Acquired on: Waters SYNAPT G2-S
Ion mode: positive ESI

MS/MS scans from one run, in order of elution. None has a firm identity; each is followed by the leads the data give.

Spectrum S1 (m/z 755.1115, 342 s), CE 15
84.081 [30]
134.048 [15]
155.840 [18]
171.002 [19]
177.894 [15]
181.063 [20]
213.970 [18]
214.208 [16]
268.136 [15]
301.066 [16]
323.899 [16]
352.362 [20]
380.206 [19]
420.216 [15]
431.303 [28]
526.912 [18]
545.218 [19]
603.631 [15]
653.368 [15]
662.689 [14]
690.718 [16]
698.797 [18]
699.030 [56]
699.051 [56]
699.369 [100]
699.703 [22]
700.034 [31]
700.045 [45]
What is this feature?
Neutral losses: C4H8 to 699.051. The spectrum may be mixed.

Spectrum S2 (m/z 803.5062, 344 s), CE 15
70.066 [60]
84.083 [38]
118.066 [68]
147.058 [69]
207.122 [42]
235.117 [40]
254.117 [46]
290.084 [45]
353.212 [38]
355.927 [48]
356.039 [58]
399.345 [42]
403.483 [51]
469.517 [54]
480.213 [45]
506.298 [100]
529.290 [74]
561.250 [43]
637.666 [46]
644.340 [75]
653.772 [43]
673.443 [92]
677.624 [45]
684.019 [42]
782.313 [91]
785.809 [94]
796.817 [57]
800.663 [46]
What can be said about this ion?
Unknown. The spectrum may be mixed.

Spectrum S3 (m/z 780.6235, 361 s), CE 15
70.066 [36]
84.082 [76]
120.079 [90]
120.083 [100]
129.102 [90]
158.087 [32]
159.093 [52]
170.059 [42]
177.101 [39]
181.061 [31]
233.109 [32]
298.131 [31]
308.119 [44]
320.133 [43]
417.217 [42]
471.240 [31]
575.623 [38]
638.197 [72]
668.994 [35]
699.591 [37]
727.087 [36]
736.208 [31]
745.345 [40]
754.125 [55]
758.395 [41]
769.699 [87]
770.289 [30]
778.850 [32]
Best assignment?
Unassigned. The spectrum may be mixed.
